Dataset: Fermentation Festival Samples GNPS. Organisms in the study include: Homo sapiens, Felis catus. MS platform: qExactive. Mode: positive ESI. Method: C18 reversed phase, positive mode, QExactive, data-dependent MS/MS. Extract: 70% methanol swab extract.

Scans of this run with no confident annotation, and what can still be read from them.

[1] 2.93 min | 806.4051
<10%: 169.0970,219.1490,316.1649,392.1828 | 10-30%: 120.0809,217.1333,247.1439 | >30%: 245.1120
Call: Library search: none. Formula: undetermined. Small ions: 169.0970 C8H13N2O2+, 120.0809 C8H10N+.

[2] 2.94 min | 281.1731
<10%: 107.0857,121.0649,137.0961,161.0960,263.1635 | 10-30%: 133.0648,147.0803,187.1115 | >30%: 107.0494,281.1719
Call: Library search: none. Formula: undetermined. Small ions: 137.0961 C9H13O+, 121.0649 C8H9O+, 107.0857 C8H11+, 107.0494 C7H7O+.

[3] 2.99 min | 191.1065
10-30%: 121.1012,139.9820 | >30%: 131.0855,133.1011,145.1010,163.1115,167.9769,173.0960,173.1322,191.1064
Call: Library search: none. Formula: undetermined. Small ions: 163.1115 C11H15O+, 145.1010 C11H13+, 133.1011 C10H13+, 131.0855 C10H11+.

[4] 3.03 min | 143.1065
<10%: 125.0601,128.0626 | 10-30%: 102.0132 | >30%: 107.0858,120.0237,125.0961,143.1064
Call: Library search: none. Formula: undetermined. Small ions: 125.0961 C8H13O+.

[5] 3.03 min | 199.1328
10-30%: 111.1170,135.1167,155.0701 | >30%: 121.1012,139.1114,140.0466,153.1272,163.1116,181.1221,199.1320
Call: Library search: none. Formula: undetermined. Small ions: 155.0701 C8H11O3+, 153.1272 C10H17O+, 135.1167 C10H15+, 111.1170 C8H15+.

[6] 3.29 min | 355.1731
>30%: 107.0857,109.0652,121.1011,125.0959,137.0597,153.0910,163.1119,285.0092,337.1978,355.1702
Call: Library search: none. Formula: undetermined. Small ions: 163.1119 C11H15O+, 125.0959 C8H13O+, 109.0652 C7H9O+, 107.0857 C8H11+.

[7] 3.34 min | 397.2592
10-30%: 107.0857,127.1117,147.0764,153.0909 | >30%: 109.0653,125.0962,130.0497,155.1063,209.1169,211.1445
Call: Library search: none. Formula: undetermined. Small ions: 147.0764 C5H11N2O3+, 130.0497 C5H8NO3+, 127.1117 C8H15O+, 125.0962 C8H13O+, 109.0653 C7H9O+, 107.0857 C8H11+.

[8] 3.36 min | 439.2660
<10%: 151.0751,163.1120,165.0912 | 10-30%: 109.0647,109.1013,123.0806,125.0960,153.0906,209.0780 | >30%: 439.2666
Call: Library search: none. Formula: undetermined. Small ions: 163.1120 C11H15O+, 125.0960 C8H13O+, 123.0806 C8H11O+, 109.1013 C8H13+, 109.0647 C7H9O+.

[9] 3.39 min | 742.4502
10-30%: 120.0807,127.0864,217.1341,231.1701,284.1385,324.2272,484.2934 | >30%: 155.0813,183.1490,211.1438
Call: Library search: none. Formula: undetermined. Small ions: 155.0813 C7H11N2O2+, 127.0864 C6H11N2O+, 120.0807 C8H10N+.

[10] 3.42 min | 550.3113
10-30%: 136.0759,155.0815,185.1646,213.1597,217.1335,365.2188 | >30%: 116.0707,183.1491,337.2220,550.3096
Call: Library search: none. Formula: undetermined. Small ions: 155.0815 C7H11N2O2+, 136.0759 C8H10NO+, 116.0707 C5H10NO2+.

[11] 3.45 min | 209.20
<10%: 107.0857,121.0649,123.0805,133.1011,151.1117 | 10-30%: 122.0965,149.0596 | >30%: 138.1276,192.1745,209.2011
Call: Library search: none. Formula: undetermined. Small ions: 138.1276 C9H16N+, 122.0965 C8H12N+, 107.0857 C8H11+.

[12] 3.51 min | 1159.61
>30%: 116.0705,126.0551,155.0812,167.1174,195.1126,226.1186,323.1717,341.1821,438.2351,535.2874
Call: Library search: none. Formula: undetermined. Small ions: 126.0551 C6H8NO2+, 116.0705 C5H10NO2+.

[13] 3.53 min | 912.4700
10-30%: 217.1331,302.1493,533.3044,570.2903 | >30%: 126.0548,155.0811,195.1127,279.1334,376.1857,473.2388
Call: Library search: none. Formula: undetermined. Small ions: 126.0548 C6H8NO2+.

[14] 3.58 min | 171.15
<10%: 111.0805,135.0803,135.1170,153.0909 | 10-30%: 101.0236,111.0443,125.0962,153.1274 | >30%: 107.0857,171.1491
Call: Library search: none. Formula: undetermined. Small ions: 125.0962 C8H13O+, 111.0805 C7H11O+.

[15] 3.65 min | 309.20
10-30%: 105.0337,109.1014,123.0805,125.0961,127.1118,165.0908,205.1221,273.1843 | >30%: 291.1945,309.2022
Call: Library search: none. Formula: undetermined. Small ions: 127.1118 C8H15O+, 125.0961 C8H13O+, 123.0805 C8H11O+, 109.1014 C8H13+.

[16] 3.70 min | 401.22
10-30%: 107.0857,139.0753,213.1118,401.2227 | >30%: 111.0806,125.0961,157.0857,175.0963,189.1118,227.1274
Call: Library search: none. Formula: undetermined. Small ions: 157.0857 C8H13O3+, 125.0961 C8H13O+, 111.0806 C7H11O+, 107.0857 C8H11+.

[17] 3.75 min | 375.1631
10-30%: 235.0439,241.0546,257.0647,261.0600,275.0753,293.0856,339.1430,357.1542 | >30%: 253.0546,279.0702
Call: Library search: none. Formula: undetermined.

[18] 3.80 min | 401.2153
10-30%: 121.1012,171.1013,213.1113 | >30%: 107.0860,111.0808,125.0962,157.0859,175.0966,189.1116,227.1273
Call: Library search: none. Formula: undetermined. Small ions: 157.0859 C8H13O3+, 125.0962 C8H13O+, 111.0808 C7H11O+, 107.0860 C8H11+.

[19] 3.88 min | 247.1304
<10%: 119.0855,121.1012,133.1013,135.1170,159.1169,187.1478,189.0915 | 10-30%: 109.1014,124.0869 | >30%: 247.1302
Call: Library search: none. Formula: undetermined. Small ions: 135.1170 C10H15+, 133.1013 C10H13+, 124.0869 C6H10N3+, 119.0855 C9H11+, 109.1014 C8H13+.

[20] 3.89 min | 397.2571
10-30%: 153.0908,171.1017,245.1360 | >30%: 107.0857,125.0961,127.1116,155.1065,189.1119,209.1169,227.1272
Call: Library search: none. Formula: undetermined. Small ions: 171.1017 C9H15O3+, 155.1065 C9H15O2+, 127.1116 C8H15O+, 125.0961 C8H13O+, 107.0857 C8H11+.

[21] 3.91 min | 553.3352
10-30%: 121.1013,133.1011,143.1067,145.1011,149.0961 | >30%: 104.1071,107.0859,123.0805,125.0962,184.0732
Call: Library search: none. Formula: undetermined. Small ions: 149.0961 C10H13O+, 145.1011 C11H13+, 143.1067 C8H15O2+, 133.1011 C10H13+, 125.0962 C8H13O+, 123.0805 C8H11O+, 107.0859 C8H11+, 104.1071 C5H14NO+.

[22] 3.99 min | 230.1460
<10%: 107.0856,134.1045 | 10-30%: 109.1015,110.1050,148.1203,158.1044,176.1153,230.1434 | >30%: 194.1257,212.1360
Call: Ion formula probably C12H21O4+. The selected precursor is its M+1 isotope peak.

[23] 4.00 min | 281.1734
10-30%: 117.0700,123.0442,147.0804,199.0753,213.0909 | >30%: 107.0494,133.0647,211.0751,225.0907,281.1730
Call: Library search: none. Formula: undetermined. Small ions: 123.0442 C7H7O2+, 117.0700 C9H9+, 107.0494 C7H7O+.

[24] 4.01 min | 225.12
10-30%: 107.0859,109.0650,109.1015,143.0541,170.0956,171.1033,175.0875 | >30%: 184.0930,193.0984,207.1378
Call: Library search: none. Formula: undetermined.

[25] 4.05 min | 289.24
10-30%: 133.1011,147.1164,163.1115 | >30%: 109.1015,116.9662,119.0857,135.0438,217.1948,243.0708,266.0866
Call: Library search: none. Formula: undetermined.

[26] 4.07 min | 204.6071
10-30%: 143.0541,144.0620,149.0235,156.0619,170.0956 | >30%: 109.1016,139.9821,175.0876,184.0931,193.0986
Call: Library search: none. Formula: undetermined.

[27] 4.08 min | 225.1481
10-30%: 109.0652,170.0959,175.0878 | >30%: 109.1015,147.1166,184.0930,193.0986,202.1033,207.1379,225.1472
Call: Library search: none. Formula: undetermined. Small ions: 147.1166 C11H15+, 109.1015 C8H13+, 109.0652 C7H9O+.

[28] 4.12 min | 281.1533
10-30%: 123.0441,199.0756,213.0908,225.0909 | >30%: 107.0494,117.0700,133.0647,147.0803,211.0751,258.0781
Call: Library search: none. Formula: undetermined. Small ions: 123.0441 C7H7O2+, 117.0700 C9H9+, 107.0494 C7H7O+.

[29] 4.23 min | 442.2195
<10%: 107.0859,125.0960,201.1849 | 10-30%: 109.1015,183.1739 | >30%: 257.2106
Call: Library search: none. Formula: undetermined. Small ions: 125.0960 C8H13O+, 109.1015 C8H13+, 107.0859 C8H11+.

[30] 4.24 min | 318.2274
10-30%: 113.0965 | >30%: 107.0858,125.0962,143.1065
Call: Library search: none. Formula: undetermined. Small ions: 143.1065 C8H15O2+, 125.0962 C8H13O+, 113.0965 C7H13O+, 107.0858 C8H11+.
